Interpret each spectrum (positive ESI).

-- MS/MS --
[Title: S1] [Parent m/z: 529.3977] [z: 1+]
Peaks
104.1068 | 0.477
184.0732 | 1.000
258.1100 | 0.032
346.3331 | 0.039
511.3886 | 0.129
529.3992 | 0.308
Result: Mass differences fit H2O to 511.3886. Tentative formulas, best first: C32H53N2O4+ 0.66. If right, neutral C32H52N2O4, [M+H]+. If C32H53N2O4+: assigned ions: 511.3886 C32H51N2O3+, 104.1068 C5H14NO+. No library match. Retention time: 462 s.

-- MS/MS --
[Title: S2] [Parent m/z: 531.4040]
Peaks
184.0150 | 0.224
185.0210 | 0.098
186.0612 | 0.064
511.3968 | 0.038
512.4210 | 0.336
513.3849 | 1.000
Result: Ion formula probably C33H55O5+. This scan alone may not settle the call. Much of the strong signal is not assigned to this ion. Retention time: 463 s.

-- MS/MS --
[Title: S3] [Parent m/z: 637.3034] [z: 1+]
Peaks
337.0240 | 0.066 C11H15O8P2+
393.0867 | 0.165 C15H23O8P2+
469.1177 | 0.040 C21H27O8P2+ (loss of C12H24)
525.1805 | 0.361 C25H35O8P2+ (loss of C8H16)
581.2432 | 1.000 C29H43O8P2+ (loss of C4H8)
582.2491 | 0.030
637.3063 | 0.152 C33H51O8P2+ precursor
Result: Ion formula probably C33H51O8P2+. Another ion of the same compound would help confirm this. Confidence 0.67. Retention time: 469 s.

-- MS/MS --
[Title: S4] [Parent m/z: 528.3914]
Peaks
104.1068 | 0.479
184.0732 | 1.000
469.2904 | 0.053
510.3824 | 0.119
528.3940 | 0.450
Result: Mass differences fit H2O to 510.3824. Small ions: 104.1068 C5H14NO+. Often a marker: 104.1068 (choline); isomers are possible. Tentative formulas, best first: C28H55N3O4P+ 0.17. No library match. Retention time: 465 s.

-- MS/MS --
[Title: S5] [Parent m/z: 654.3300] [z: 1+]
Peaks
135.1089 | 0.044
184.0732 | 0.191 C5H15NO4P+
363.8511 | 0.042
393.0863 | 0.077 C15H23O8P2+
425.9849 | 0.040
457.9549 | 0.043
525.1802 | 0.223 C25H35O8P2+ (loss of C8H19N)
581.2432 | 1.000 C29H43O8P2+ (loss of C4H11N)
637.3041 | 0.316 C33H51O8P2+ (loss of NH3)
654.3263 | 0.061 C33H54NO8P2+ precursor
Result: Ion formula probably C33H54NO8P2+. Confidence 0.58. Retention time: 471 s.
Possible structures for C33H50O8P2 [M+NH4]+ (probability): 33% CC(C)(C)c1ccc(OP2(=O)OCC3(CO2)COP(=O)(Oc2ccc(C(C)(C)C)cc2C(C)(C)C)OC3)c(C(C)(C)C)c1 | 67% other

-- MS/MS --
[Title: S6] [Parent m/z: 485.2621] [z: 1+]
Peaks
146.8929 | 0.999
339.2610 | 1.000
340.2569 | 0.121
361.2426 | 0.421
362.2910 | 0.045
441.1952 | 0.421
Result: Composition C23H43NaO7P+; not identified further. This scan alone may not settle the call. Retention time: 467 s.

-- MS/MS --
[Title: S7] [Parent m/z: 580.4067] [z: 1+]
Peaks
104.1067 | 0.458 C5H14NO+
162.9504 | 0.045
170.8717 | 0.056
170.9552 | 0.055
184.0731 | 1.000 C5H15NO4P+
327.0131 | 0.059
392.0072 | 0.053
504.3479 | 0.148
522.3556 | 0.546 C26H53NO7P+ (loss of C2H6N2)
Result: Ion formula probably C28H59N3O7P+. Confidence 0.74. Retention time: 465 s.

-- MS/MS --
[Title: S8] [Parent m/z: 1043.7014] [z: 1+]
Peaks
104.1069 | 0.529 C5H14NO+
184.0733 | 0.920 C5H15NO4P+
504.3456 | 0.167
522.3559 | 1.000
523.3586 | 0.108
Result: Composition C52H105N2O14P2+; not identified further. Likely class: Glycerophospholipids. Confidence 0.99. Retention time: 464 s.

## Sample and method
Sample origin: Homo sapiens
MS platform: LTQ Velos ETD
Study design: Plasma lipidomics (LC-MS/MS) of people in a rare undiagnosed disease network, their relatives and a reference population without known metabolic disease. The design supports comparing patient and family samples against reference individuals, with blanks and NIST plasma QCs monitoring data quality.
Method: LC-MS/MS lipidomics positive mode
Clinical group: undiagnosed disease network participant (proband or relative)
Material: blood plasma
Title: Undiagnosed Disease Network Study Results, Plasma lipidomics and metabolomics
